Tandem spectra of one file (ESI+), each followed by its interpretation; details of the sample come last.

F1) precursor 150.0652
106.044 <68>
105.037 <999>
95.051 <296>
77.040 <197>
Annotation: C7H8N3O+; most likely C7H7N3O as [M+H]+. No structure assigned. Much of the strong signal is not assigned to this ion. Retention 1.1 min.

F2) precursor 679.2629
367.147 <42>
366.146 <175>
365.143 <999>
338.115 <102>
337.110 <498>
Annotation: Ranked ion formulas (unconfirmed): C33H43O15+ (score 0.29, explains 97%). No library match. Retention 1.4 min.

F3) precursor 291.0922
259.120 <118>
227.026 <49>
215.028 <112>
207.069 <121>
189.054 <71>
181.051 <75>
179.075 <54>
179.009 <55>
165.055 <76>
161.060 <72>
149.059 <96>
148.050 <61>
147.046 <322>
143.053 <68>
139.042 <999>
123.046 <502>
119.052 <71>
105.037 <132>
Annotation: Tentative composition C12H16N2NaO5+. This ion alone may not settle the call. Much of the strong signal is not assigned to this ion. Retention 1.5 min.

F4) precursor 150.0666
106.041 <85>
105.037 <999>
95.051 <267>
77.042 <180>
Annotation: C7H8N3O+; most likely C7H7N3O as [M+H]+. No structure assigned. Much of the strong signal is not assigned to this ion. Retention 1.7 min.

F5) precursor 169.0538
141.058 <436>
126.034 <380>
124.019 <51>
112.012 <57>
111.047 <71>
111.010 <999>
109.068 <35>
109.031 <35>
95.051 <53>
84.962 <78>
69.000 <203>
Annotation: Losses from the precursor: CO to 141.058. Formula: undetermined. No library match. Retention 1.7 min.

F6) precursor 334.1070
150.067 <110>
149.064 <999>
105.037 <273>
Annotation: Ranked ion formulas (unconfirmed): C12H20N3O6S+ (score 0.16, explains 95%). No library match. Retention 2.1 min.

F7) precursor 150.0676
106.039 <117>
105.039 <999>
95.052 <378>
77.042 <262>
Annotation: Tentative composition C7H8N3O+. A better scan would help confirm this. Much of the strong signal is not assigned to this ion. Retention 2.2 min.

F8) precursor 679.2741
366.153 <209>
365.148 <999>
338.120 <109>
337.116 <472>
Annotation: Ranked ion formulas (unconfirmed): C37H43O12+ (score 0.13, explains 100%). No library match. Retention 2.5 min.

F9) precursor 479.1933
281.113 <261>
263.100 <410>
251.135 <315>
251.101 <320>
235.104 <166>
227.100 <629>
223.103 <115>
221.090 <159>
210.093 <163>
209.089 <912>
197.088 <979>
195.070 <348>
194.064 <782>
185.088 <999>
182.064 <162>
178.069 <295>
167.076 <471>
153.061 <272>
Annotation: Ranked ion formulas (unconfirmed): C25H27N4O6+ (score 0.10, explains 100%). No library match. Retention 2.5 min.

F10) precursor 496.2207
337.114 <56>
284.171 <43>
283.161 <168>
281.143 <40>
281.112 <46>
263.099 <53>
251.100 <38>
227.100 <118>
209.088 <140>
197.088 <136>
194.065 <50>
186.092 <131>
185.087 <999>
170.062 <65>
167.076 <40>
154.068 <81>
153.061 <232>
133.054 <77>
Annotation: Ranked ion formulas (unconfirmed): C21H38NO10S+ (score 0.17, explains 100%). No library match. Retention 2.6 min.

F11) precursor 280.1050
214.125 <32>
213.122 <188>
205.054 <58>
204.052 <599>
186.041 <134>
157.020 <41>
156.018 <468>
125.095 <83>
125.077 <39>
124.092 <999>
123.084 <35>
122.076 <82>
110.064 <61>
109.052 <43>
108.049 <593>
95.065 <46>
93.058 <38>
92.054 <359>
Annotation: Ranked ion formulas (unconfirmed): C14H13F3N3+ (score 0.28, explains 72%). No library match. Retention 2.6 min.

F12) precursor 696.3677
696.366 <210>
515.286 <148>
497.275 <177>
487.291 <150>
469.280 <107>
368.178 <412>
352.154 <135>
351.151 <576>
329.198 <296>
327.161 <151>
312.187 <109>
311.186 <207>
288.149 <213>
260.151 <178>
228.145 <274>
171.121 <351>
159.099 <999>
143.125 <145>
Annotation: Formula: undetermined. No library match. Retention 3.3 min.

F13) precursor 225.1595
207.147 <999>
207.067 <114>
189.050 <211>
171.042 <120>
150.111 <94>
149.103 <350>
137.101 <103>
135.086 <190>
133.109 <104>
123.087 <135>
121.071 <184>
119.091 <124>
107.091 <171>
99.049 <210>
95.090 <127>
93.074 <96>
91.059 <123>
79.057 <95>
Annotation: Tentative composition C12H21N2O2+. The call may need more than this one scan. Much of the strong signal is not assigned to this ion. Retention 3.6 min.

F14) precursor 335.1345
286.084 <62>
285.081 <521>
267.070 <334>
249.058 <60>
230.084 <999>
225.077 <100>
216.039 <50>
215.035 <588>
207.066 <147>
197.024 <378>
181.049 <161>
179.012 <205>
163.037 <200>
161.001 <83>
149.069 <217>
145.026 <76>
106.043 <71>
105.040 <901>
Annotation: Losses from the precursor: C5H8 to 267.070. Ranked ion formulas (unconfirmed): C15H19N4O5+ (score 0.22, explains 86%). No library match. Retention 3.7 min.

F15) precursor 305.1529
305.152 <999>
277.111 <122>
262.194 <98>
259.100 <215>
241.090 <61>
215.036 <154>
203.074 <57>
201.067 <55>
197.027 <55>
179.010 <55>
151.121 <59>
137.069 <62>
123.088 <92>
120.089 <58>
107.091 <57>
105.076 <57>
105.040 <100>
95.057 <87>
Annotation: Tentative composition C19H22NaO2+. This ion alone may not settle the call. Retention 4.0 min.

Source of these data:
Source: Homo sapiens
Mass spectrometer: maXis
Preparation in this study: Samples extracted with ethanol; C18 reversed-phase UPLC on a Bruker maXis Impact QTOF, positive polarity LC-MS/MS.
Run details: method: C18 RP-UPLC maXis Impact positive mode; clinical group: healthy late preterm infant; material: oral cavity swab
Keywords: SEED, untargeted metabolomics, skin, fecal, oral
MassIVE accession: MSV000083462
